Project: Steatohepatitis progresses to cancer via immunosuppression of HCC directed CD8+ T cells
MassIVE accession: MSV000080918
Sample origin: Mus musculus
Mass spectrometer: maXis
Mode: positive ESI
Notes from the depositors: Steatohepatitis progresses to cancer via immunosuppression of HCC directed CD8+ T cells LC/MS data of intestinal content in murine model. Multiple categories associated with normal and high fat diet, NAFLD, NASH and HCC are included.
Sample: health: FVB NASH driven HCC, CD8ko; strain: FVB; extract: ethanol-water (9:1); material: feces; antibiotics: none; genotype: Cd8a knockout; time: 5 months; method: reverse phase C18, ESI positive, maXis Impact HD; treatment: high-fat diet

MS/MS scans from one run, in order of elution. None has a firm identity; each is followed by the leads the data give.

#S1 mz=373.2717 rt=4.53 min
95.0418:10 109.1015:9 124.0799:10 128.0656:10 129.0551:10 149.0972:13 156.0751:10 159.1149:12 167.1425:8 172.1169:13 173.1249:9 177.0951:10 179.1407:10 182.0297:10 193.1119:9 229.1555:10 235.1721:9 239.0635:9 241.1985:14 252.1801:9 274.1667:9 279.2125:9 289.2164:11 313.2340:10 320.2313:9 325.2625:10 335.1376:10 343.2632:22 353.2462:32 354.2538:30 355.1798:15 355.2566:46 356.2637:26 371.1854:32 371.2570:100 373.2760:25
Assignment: Composition C24H37O3+; not identified further. A better scan would help confirm this.

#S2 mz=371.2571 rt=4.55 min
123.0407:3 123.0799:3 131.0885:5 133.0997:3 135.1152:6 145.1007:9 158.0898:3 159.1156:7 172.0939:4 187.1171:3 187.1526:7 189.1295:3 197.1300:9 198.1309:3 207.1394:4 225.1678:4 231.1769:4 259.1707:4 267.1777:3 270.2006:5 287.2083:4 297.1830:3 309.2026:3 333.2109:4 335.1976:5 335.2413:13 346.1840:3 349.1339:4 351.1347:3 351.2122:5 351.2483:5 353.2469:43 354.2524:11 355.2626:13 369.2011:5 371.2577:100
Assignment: Composition C24H35O3+; not identified further.

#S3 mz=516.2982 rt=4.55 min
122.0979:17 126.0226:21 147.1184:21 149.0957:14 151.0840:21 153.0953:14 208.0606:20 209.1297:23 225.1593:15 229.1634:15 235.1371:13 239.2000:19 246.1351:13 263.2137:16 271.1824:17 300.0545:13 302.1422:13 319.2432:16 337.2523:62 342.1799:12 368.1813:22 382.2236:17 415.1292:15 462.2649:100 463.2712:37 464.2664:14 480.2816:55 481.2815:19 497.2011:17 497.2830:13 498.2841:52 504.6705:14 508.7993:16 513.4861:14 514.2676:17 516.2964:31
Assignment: [M+H]+ of C26H45NO7S; probably Taurocholic acid, CC(CCC(=O)NCCS(=O)(=O)O)C1CCC2C3C(O)CC4CC(O)CCC4(C)C3CC(O)C12C or a near isomer. Class: Steroids and steroid derivatives.
Fragment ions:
516.2964 C26H46NO7S+ precursor
480.2816 C26H42NO5S+ loss of 2 H2O
464.2664 C22H42NO7S+ loss of C4H4
337.2523 C24H33O+
319.2432 C24H31+
302.1422 C14H24NO4S+
246.1351 C11H20NO5+
239.2000 C15H27O2+
235.1371 C11H23O3S+
229.1634 C13H25OS+
208.0606 C10H10NO4+
149.0957 C10H13O+
147.1184 C11H15+
126.0226 C2H8NO3S+
122.0979 C8H12N+
Possible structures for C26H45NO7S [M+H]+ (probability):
Taurocholic acid, CC(CCC(=O)NCCS(=O)(=O)O)C1CCC2C3C(O)CC4CC(O)CCC4(C)C3CC(O)C12C (0.46)
taurohyocholic acid, CC(CCC(=O)NCCS(=O)(=O)O)C1CCC2C3C(O)C(O)C4CC(O)CCC4(C)C3CCC12C (0.10)
CC(CCC(=O)NCCS(=O)(=O)O)C1CCC2C3(O)CCC4CC(O)CCC4(C)C3CC(O)C12C (0.10)
not listed (0.34)

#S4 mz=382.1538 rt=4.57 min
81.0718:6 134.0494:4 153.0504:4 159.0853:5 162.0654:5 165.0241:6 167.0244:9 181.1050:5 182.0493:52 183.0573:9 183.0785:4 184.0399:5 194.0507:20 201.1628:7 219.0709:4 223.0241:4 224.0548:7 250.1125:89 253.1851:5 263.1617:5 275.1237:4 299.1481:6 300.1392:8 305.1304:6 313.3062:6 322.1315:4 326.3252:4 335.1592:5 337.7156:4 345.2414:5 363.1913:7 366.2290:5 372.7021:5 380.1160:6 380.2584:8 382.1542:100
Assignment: Ion C16H24N5O4S+, likely [M+H]+ of C16H23N5O4S; structure open. Class: Purine nucleosides.
Fragment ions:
382.1542 C16H24N5O4S+ precursor
322.1315 C14H20N5O2S+ loss of C2H4O2
300.1392 C13H22N3O3S+ loss of C3H2N2O
275.1237 C15H19N2OS+
250.1125 C11H16N5S+
219.0709 C10H11N4S+
194.0507 C7H8N5S+
181.1050 C11H17S+
165.0241 C6H5N4S+
162.0654 C8H8N3O+
159.0853 C8H15OS+
Possible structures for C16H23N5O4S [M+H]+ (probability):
CSc1nc(NCC=C(C)C)c2ncn(C3OC(CO)C(O)C3O)c2n1 (0.38)
CSc1nc2c(NCC=C(C)C)ncnc2n1C1OC(CO)C(O)C1O (0.08)
C=C(C)CCNc1nc(SC)nc2c1ncn2C1OC(CO)C(O)C1O (0.08)
not listed (0.46)

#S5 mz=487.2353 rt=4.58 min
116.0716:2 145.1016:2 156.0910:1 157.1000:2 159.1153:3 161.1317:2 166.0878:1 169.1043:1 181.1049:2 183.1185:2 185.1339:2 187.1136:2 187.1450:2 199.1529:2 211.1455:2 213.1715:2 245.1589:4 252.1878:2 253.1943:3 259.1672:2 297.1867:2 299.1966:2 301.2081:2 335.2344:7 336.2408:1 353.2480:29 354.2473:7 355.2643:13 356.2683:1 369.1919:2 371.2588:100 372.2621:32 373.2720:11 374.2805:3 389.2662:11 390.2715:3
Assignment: Ion formula probably C24H39O8S+. A better scan would help confirm this.

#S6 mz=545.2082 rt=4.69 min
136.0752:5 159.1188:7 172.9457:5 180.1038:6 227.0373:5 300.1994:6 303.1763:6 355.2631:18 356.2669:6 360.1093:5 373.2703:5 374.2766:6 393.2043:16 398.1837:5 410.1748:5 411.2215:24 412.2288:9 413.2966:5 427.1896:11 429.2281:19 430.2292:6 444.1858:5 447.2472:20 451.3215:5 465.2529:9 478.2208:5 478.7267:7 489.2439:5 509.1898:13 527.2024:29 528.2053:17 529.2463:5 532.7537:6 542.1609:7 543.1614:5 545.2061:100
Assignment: Precursor loses 2 H2O to 509.1898, SO3 to 465.2529.

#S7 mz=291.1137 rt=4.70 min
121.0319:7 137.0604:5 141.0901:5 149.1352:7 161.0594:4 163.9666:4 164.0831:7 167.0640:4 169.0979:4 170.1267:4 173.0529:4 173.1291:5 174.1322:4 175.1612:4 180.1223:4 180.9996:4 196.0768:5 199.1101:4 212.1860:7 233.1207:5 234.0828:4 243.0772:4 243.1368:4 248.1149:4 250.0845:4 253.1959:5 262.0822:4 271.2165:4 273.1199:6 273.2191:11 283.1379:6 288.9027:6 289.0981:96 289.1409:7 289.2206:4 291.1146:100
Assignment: Ion formula probably C18H15N2O2+. A better scan would help confirm this.

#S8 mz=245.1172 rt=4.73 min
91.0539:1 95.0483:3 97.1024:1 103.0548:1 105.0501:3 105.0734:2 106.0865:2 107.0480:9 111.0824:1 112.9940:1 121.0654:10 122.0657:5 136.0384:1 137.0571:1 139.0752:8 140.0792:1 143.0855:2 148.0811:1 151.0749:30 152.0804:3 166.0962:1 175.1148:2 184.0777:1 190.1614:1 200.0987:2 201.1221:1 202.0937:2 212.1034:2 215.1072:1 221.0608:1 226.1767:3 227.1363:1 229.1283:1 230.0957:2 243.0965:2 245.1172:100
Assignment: [M+H]+ of C15H16O3; best candidate, uncertain: Batatasin IV, COc1cc(O)cc(CCc2ccccc2O)c1.
Fragment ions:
245.1172 C15H17O3+ precursor
215.1072 C14H15O2+ loss of CH2O
151.0749 C9H11O2+ loss of C6H6O
143.0855 C11H11+
139.0752 C8H11O2+
121.0654 C8H9O+
107.0480 C7H7O+
97.1024 C7H13+
95.0483 C6H7O+
Possible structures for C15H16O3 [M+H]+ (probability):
Batatasin IV, COc1cc(O)cc(CCc2ccccc2O)c1 (0.58)
batatasin III, COc1cc(O)cc(CCc2cccc(O)c2)c1 (0.08)
[3-methoxy-5-(phenoxymethyl)phenyl]methanol, COc1cc(CO)cc(COc2ccccc2)c1 (0.03)
not listed (0.31)

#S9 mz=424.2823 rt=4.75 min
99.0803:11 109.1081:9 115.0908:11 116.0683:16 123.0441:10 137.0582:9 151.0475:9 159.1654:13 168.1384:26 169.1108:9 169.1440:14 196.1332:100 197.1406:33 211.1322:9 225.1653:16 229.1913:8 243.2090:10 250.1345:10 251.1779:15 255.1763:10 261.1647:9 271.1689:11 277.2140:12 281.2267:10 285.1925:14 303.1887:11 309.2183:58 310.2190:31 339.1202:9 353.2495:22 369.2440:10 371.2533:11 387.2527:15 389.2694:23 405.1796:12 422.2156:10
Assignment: Ion C22H38N3O5+, likely [M+H]+ of C22H37N3O5; structure open. A better scan would help confirm this.
Fragment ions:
371.2533 C19H35N2O5+ loss of C3H3N
310.2190 C21H28NO+
309.2183 C17H29N2O3+
281.2267 C21H29+
277.2140 C13H29N2O4+
261.1647 C20H21+
243.2090 C13H27N2O2+
229.1913 C12H25N2O2+
225.1653 C17H21+
211.1322 C12H19O3+
196.1332 C11H18NO2+
168.1384 C10H18NO+
123.0441 C7H7O2+
99.0803 C6H11O+

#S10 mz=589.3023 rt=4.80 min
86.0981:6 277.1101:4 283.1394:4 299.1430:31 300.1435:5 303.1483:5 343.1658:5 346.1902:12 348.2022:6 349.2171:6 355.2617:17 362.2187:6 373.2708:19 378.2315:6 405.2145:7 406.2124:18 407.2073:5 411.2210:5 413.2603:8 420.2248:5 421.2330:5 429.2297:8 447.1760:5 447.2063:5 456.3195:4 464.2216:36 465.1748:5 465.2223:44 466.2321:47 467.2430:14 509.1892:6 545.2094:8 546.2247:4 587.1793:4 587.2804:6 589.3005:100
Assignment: Ion formula probably C33H41N4O6+. Class: Tetrapyrroles and derivatives.
Fragment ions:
589.3005 C33H41N4O6+ precursor
466.2321 C26H32N3O5+
465.1748 C24H25N4O6+
421.2330 C22H33N2O6+
413.2603 C28H33N2O+
407.2073 C23H27N4O3+
406.2124 C24H28N3O3+
349.2171 C24H29O2+
346.1902 C22H24N3O+
343.1658 C19H23N2O4+
299.1430 C22H19O+
283.1394 C12H19N4O4+
277.1101 C16H13N4O+
Possible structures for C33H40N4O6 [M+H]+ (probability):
C=CC1=C(C)C(CC2=NC(=Cc3[nH]c(CC4NC(=O)C(C)=C4CC)c(C)c3CCC(=O)O)C(CCC(=O)O)=C2C)NC1=O (0.38)
CCC1=C(C)C(C=c2[nH]c(=Cc3[nH]c(CC4NC(=O)C(C)=C4CC)c(C)c3CCC(=O)O)c(CCC(=O)O)c2C)=NC1=O (0.03)
not listed (0.59)

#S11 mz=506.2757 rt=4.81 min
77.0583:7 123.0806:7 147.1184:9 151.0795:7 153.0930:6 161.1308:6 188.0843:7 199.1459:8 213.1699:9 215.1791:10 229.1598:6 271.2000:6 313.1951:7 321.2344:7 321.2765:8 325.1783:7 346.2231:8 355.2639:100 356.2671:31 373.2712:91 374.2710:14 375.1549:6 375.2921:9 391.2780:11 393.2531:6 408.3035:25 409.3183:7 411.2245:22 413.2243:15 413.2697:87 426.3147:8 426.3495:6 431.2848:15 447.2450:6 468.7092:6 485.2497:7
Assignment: Composition C24H44NO8S+; not identified further. A better scan would help confirm this.

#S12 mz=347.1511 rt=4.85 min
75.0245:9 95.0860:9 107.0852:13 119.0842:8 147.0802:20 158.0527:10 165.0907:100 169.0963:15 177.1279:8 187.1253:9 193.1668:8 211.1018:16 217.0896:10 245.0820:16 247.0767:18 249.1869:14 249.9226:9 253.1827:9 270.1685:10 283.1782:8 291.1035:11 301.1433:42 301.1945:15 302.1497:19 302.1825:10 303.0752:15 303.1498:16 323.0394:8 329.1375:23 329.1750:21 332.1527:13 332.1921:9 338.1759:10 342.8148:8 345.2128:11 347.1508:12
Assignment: Ion formula probably C16H27O6S+. A better scan would help confirm this.

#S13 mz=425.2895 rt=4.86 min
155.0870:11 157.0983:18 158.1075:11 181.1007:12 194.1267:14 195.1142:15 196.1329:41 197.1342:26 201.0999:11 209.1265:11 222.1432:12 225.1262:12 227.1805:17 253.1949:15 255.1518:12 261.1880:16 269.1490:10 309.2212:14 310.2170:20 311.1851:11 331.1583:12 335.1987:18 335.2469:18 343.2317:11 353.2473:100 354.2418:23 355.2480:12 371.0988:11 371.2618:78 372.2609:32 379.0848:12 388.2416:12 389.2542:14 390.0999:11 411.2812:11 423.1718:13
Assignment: Ion formula probably C24H41O6+.

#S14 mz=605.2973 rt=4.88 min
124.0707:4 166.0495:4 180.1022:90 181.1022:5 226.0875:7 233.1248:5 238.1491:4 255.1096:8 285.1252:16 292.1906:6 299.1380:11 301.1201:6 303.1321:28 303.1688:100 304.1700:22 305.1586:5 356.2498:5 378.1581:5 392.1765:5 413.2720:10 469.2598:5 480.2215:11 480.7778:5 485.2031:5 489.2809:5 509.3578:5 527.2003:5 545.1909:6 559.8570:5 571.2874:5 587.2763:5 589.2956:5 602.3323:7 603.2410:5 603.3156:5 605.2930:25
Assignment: Ion C33H41N4O7+, likely [M+H]+ of C33H40N4O7; structure open. Class: Tetrapyrroles and derivatives.
Fragment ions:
605.2930 C33H41N4O7+ precursor
485.2031 C24H29N4O7+
480.2215 C31H30NO4+
301.1201 C16H17N2O4+
292.1906 C17H26NO3+
285.1252 C16H17N2O3+
255.1096 C10H15N4O4+
233.1248 C8H17N4O4+
226.0875 C14H12NO2+
181.1022 C14H13+
180.1022 C10H14NO2+
166.0495 C8H8NO3+

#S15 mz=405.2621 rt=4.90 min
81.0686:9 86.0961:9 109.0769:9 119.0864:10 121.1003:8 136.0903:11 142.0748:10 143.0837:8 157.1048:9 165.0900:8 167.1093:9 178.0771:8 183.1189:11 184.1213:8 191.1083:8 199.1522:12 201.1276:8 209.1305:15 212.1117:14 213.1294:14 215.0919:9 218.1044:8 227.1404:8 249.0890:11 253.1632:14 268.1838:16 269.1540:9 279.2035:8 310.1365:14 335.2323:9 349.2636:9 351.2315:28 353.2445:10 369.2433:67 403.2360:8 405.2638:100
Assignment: Precursor loses 2 H2O to 369.2433, 3 H2O to 351.2315. Fragments with one fitting formula: 119.0864 C9H11+, 109.0769 C6H9N2+, 86.0961 C5H12N+.

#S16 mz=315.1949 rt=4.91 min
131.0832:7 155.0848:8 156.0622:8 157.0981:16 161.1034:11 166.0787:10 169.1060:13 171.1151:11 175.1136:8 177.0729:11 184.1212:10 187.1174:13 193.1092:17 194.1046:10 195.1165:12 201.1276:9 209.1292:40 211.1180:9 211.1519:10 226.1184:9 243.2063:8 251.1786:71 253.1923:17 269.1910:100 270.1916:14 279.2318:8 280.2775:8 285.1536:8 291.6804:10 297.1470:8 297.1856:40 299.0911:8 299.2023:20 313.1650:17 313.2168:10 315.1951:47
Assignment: Composition C20H27O3+; not identified further.
Fragment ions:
315.1951 C20H27O3+ precursor
297.1856 C20H25O2+ loss of H2O
269.1910 C19H25O+ loss of CH2O2
251.1786 C19H23+ loss of CH2O2 + H2O
201.1276 C14H17O+
195.1165 C15H15+
155.0848 C12H11+
Possible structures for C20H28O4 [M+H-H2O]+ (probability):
CC(C)(O)c1ccc2c(c1)C(O)CC1C(C)(C(=O)O)CCCC21C (0.30)
not listed (0.70)
